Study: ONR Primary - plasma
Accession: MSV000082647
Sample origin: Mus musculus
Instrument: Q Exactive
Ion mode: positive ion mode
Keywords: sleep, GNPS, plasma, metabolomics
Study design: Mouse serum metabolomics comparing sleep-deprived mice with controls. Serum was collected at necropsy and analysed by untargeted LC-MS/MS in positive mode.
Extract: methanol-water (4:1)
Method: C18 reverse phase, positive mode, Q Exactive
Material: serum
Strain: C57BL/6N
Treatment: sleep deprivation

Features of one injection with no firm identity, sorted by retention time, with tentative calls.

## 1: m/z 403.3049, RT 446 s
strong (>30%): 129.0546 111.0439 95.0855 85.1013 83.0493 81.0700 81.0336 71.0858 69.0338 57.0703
[M+H]+ of C22H42O6; a weak lead is Span 40, CCCCCCCCCCCCCCCC(=O)OCC(O)C1OCC(O)C1O or something close to it. Likely class: Fatty Acyls. Confidence 0.66.
Annotated peaks: 57.0703: C4H9+; 69.0338: C4H5O+; 71.0858: C5H11+; 81.0336: C5H5O+; 81.0700: C6H9+; 83.0493: C5H7O+; 85.1013: C6H13+; 95.0855: C7H11+; 111.0439: C6H7O2+; 129.0546: C6H9O3+
Candidates, with the chance of each: 0.66 Span 40, CCCCCCCCCCCCCCCC(=O)OCC(O)C1OCC(O)C1O as [M+H]+; 0.07 CCCCCCCCCCCCCCCC(=O)OC(C(O)CO)C(O)C(O)CO as [M+H-H2O]+; 0.06 CCCCCCCCCCCCCCCC(=O)OC(CO)C(O)C(O)C(O)CO as [M+H-H2O]+; 0.05 2,3,4,5,6-pentahydroxyhexyl hexadecanoate, CCCCCCCCCCCCCCCC(=O)OCC(O)C(O)C(O)C(O)CO as [M+H-H2O]+; 0.04 CCCCCCCCCCCCCCCC(=O)OC(CO)C1OCC(O)C1O as [M+H]+; 0.12 something else

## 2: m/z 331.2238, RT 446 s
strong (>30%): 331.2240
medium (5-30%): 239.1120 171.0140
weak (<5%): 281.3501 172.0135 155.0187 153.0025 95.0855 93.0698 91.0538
Best ion formula, uncertain: C19H32NaO3+. This ion alone may not settle the call.

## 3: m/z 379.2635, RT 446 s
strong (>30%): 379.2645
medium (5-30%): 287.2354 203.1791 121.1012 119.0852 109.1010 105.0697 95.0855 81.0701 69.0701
Best ion formula, uncertain: C26H35O2+. Confidence 0.56.
Annotated peaks: 69.0701: C5H9+; 81.0701: C6H9+; 95.0855: C7H11+; 105.0697: C8H9+; 109.1010: C8H13+; 119.0852: C9H11+; 121.1012: C9H13+; 203.1791: C15H23+; 379.2645: C26H35O2+ (precursor)

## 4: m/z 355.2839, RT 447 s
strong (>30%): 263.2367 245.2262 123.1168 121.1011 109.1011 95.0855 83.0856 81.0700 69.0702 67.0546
Likely formula C21H38O4 ([M+H]+, ion C21H39O4+). Confidence 0.97.
Annotated peaks: 67.0546: C5H7+; 69.0702: C5H9+; 81.0700: C6H9+; 83.0856: C6H11+; 95.0855: C7H11+; 109.1011: C8H13+; 121.1011: C9H13+; 123.1168: C9H15+; 245.2262: C18H29+; 263.2367: C18H31O+ (C3H8O3 lost)

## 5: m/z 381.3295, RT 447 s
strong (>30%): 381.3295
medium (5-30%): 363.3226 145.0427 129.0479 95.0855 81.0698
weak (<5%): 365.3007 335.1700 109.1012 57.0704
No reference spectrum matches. No confident formula. Fragments with one fitting formula: 109.1012 C8H13+, 95.0855 C7H11+, 81.0698 C6H9+, 57.0704 C4H9+.

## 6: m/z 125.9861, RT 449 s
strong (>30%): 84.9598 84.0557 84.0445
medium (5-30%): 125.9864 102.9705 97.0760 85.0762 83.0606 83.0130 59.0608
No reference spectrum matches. No confident formula.

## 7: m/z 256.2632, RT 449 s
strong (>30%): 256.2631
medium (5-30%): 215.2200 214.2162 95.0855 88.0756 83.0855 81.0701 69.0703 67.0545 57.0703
[M+H]+ of C16H33NO; a weak lead is amylamine-C11:0, CCCCCCCCCCC(=O)NCCCCC or something close to it. Likely class: Fatty Acyls. Confidence 0.54.
Annotated peaks: 57.0703: C4H9+; 67.0545: C5H7+; 69.0703: C5H9+; 81.0701: C6H9+; 83.0855: C6H11+; 88.0756: C4H10NO+; 95.0855: C7H11+; 214.2162: C13H28NO+ (C3H6 lost); 256.2631: C16H34NO+ (precursor)

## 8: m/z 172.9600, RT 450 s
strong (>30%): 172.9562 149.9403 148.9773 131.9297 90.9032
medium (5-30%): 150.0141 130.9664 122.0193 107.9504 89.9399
Likely inorganic or metal-containing ion. Confidence 0.80.

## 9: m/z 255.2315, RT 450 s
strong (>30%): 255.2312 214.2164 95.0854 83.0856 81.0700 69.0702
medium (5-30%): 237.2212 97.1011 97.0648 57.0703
The ion is C16H31O2+. Likely class: Fatty Acyls. Confidence 1.00.
Annotated peaks: 57.0703: C4H9+; 69.0702: C5H9+; 81.0700: C6H9+; 83.0856: C6H11+; 95.0854: C7H11+; 97.0648: C6H9O+; 97.1011: C7H13+; 237.2212: C16H29O+ (H2O lost); 255.2312: C16H31O2+ (precursor)

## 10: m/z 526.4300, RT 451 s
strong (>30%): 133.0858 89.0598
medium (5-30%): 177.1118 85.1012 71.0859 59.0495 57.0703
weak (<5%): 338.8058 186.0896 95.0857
[M+NH4]+ of C27H56O8; a weak lead is CCCCCCCCCCCCCOCCOCCOCCOCCOCCOCCOCCO or something close to it. Likely class: Organooxygen compounds. Confidence 0.69.
Annotated peaks: 57.0703: C4H9+; 59.0495: C3H7O+; 71.0859: C5H11+; 85.1012: C6H13+; 95.0857: C7H11+
Candidates for C27H56O8 [M+NH4]+, with the chance of each: 0.69 CCCCCCCCCCCCCOCCOCCOCCOCCOCCOCCOCCO; 0.04 CC(C)CCCCCCCCCCOCCOCCOCCOCCOCCOCCOCCO; 0.27 something else

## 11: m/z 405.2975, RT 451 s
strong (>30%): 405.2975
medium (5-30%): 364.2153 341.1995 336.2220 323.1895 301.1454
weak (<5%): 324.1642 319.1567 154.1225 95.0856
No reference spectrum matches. No confident formula. Fragments with one fitting formula: 154.1225 C9H16NO+, 95.0856 C7H11+.

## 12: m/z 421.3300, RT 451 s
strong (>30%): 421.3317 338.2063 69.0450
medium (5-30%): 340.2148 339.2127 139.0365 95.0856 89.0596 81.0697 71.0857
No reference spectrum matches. No confident formula. Fragments with one fitting formula: 95.0856 C7H11+, 89.0596 C4H9O2+, 81.0697 C6H9+, 71.0857 C5H11+, 69.0450 C3H5N2+. Commonly read as 89.0596 (polyethylene glycol unit), though other structures fit.

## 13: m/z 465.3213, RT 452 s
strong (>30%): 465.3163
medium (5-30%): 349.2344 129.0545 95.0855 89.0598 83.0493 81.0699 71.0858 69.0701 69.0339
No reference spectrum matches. Tentative formulas, best first: C27H45O6+, score 0.76. Assuming C27H45O6+: assigned ions: 129.0545 C6H9O3+, 95.0855 C7H11+, 83.0493 C5H7O+, 81.0699 C6H9+, 71.0858 C5H11+, 69.0701 C5H9+, 69.0339 C4H5O+.

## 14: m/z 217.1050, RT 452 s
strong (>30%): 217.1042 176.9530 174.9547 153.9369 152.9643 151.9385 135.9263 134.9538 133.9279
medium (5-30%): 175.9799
Likely inorganic or metal-containing ion. Confidence 0.80.

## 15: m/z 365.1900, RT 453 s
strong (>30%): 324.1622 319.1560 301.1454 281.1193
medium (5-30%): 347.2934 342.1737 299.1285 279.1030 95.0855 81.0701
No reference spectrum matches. No confident formula. Fragments with one fitting formula: 95.0855 C7H11+, 81.0701 C6H9+.

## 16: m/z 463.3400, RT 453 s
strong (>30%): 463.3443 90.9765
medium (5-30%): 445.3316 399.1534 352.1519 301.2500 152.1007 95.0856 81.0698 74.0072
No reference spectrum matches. No confident formula. Fragments with one fitting formula: 95.0856 C7H11+, 81.0698 C6H9+.

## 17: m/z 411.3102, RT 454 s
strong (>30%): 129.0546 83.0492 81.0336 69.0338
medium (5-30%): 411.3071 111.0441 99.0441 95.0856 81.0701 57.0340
[M+H-H2O]+ of C24H44O6; a weak lead is Sorbitan monooleate, CCCCCCCCC=CCCCCCCCC(=O)OCC(O)C1OCC(O)C1O or something close to it. Confidence 0.52.
Annotated peaks: 57.0340: C3H5O+; 69.0338: C4H5O+; 81.0336: C5H5O+; 81.0701: C6H9+; 83.0492: C5H7O+; 95.0856: C7H11+; 99.0441: C5H7O2+; 111.0441: C6H7O2+; 129.0546: C6H9O3+; 411.3071: C24H43O5+ (precursor)
Candidates, with the chance of each: 0.42 Sorbitan monooleate, CCCCCCCCC=CCCCCCCCC(=O)OCC(O)C1OCC(O)C1O as [M+H-H2O]+; 0.22 CCCCCCCCC=CCCCCCCCC(=O)OC1COC2C(O)COC12 as [M+H]+; 0.05 CCCCCCCCC=CCCCCCCCC(=O)OC(CO)C1OCC(O)C1O as [M+H-H2O]+; 0.31 something else

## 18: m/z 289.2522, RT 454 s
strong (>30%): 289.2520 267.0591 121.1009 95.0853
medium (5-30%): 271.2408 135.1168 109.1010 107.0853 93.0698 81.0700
The ion is C20H33O+. Likely class: Fatty Acyls. Confidence 1.00.
Annotated peaks: 81.0700: C6H9+; 93.0698: C7H9+; 95.0853: C7H11+; 107.0853: C8H11+; 109.1010: C8H13+; 121.1009: C9H13+; 135.1168: C10H15+; 271.2408: C20H31+ (H2O lost); 289.2520: C20H33O+ (precursor)

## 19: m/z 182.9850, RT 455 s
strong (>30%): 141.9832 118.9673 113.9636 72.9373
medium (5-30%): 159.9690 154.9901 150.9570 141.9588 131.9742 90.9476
Likely inorganic or metal-containing ion. Confidence 0.80.

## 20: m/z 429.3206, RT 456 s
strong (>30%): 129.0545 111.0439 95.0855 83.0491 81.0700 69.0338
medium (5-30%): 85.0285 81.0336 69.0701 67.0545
[M+H]+ of C24H44O6; a weak lead is Sorbitan monooleate, CCCCCCCCC=CCCCCCCCC(=O)OCC(O)C1OCC(O)C1O or something close to it. Likely class: Fatty Acyls. Confidence 0.52.
Annotated peaks: 67.0545: C5H7+; 69.0338: C4H5O+; 69.0701: C5H9+; 81.0336: C5H5O+; 81.0700: C6H9+; 83.0491: C5H7O+; 85.0285: C4H5O2+; 95.0855: C7H11+; 111.0439: C6H7O2+; 129.0545: C6H9O3+
Candidates for C24H44O6 [M+H]+, with the chance of each: 0.49 Sorbitan monooleate, CCCCCCCCC=CCCCCCCCC(=O)OCC(O)C1OCC(O)C1O; 0.05 CCCCCCCCC=CCCCCCCCC(=O)OC(CO)C1OCC(O)C1O; 0.46 something else

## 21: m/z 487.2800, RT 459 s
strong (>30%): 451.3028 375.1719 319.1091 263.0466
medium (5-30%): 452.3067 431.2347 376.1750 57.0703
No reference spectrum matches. No confident formula. Neutral losses: HCl to 451.3028. Fragments with one fitting formula: 57.0703 C4H9+.

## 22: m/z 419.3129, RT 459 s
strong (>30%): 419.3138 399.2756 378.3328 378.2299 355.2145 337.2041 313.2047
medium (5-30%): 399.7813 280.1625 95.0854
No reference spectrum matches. No confident formula. Fragments with one fitting formula: 95.0854 C7H11+.

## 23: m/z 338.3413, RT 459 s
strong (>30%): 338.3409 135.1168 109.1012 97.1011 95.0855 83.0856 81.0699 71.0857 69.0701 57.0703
Likely formula C22H43NO ([M+H]+, ion C22H44NO+). Likely class: Fatty Acyls. Confidence 0.94.
Annotated peaks: 57.0703: C4H9+; 69.0701: C5H9+; 71.0857: C5H11+; 81.0699: C6H9+; 83.0856: C6H11+; 95.0855: C7H11+; 97.1011: C7H13+; 109.1012: C8H13+; 135.1168: C10H15+; 338.3409: C22H44NO+ (precursor)

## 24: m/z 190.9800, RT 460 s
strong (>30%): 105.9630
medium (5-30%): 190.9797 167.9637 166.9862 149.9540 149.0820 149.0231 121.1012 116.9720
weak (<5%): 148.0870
Likely inorganic or metal-containing ion. This scan alone may not settle the call. Confidence 0.78.

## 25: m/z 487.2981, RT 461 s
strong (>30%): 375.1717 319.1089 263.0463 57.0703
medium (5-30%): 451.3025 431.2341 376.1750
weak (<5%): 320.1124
[M+H]+ of C29H43O4P; best candidate, uncertain: CC(C)(C)c1cc2c(c(C(C)(C)C)c1)OP(=O)(O)Oc1c(cc(C(C)(C)C)cc1C(C)(C)C)C2. Likely class: Organic phosphoric acids and derivatives. Confidence 0.52.
Annotated peaks: 57.0703: C4H9+; 263.0463: C13H12O4P+; 319.1089: C17H20O4P+; 375.1717: C21H28O4P+; 431.2341: C25H36O4P+ (C4H8 lost)
Candidates for C29H43O4P [M+H]+, with the chance of each: 0.52 CC(C)(C)c1cc2c(c(C(C)(C)C)c1)OP(=O)(O)Oc1c(cc(C(C)(C)C)cc1C(C)(C)C)C2; 0.04 CC(C)(C)c1ccc2c(C(C)(C)C)c1Cc1c(C(C)(C)C)ccc(c1C(C)(C)C)OP(=O)(O)O2; 0.04 COP1(=O)Oc2c(cc(C(C)(C)C)cc2C(C)(C)C)-c2cc(C(C)(C)C)cc(C(C)(C)C)c2O1; 0.04 CC(C)(C)c1cc2c(c(C(C)(C)C)c1)Cc1c(cc(C(C)(C)C)cc1C(C)(C)C)OP(=O)(O)O2; 0.36 something else

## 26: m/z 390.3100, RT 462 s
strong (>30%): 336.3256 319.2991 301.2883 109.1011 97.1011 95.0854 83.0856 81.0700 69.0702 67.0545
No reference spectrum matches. No confident formula. Fragments with one fitting formula: 109.1011 C8H13+, 97.1011 C7H13+, 95.0854 C7H11+, 83.0856 C6H11+, 81.0700 C6H9+, 69.0702 C5H9+, 67.0545 C5H7+.

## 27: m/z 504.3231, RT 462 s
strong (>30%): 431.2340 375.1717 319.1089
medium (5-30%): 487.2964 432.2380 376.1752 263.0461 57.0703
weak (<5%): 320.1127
[M+NH4]+ of C29H43O4P; best candidate, uncertain: CC(C)(C)c1cc2c(c(C(C)(C)C)c1)OP(=O)(O)Oc1c(cc(C(C)(C)C)cc1C(C)(C)C)C2. Confidence 0.62.
Annotated peaks: 57.0703: C4H9+; 263.0461: C13H12O4P+; 319.1089: C17H20O4P+; 375.1717: C21H28O4P+; 431.2340: C25H36O4P+ (C4H11N lost); 487.2964: C29H44O4P+ (NH3 lost)
Candidates for C29H43O4P [M+NH4]+, with the chance of each: 0.62 CC(C)(C)c1cc2c(c(C(C)(C)C)c1)OP(=O)(O)Oc1c(cc(C(C)(C)C)cc1C(C)(C)C)C2; 0.38 something else

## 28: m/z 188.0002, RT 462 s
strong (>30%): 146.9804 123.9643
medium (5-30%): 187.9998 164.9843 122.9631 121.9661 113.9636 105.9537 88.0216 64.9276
Likely inorganic or metal-containing ion. Confidence 0.80.

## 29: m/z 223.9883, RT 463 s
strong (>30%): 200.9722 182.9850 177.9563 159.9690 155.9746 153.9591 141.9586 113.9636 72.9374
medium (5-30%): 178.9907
Likely inorganic or metal-containing ion. Confidence 0.80.

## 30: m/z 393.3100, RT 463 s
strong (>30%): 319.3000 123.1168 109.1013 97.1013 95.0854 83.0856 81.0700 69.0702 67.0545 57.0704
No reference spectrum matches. Tentative formulas, best first: C23H41N2O3+, score 0.48. Fragments with one fitting formula: 123.1168 C9H15+, 109.1013 C8H13+, 97.1013 C7H13+, 95.0854 C7H11+, 83.0856 C6H11+, 81.0700 C6H9+, 69.0702 C5H9+, 67.0545 C5H7+, 57.0704 C4H9+.

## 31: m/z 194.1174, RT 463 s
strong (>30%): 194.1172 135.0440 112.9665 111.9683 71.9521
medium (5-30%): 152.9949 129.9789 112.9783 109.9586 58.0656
[M]+ of C11H16NO2; best candidate, uncertain: (4-carboxyphenyl)methyl-trimethylazanium, C[N+](C)(C)Cc1ccc(C(=O)O)cc1. Much of the strong signal is not assigned to this ion.

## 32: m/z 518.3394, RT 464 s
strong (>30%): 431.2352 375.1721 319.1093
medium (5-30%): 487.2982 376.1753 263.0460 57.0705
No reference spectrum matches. Tentative formulas, best first: C30H49NO4P+, score 0.74. Top candidate: [M+H]+ of C30H48NO4P. Assuming C30H49NO4P+: peaks explained: 487.2982 C29H44O4P+, 431.2352 C25H36O4P+, 375.1721 C21H28O4P+, 319.1093 C17H20O4P+, 263.0460 C13H12O4P+, 57.0705 C4H9+. Neutral losses: CH5N to 487.2982.

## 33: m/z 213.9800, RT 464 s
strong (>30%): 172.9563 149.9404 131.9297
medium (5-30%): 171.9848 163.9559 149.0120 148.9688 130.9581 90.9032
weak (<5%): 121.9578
Likely inorganic or metal-containing ion. Confidence 0.80.

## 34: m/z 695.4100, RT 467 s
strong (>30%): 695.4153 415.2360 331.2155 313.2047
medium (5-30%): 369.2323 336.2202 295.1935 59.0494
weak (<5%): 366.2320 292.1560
Best ion formula, uncertain: C39H60NaO9+. This ion alone may not settle the call. Much of the strong signal is not assigned to this ion.
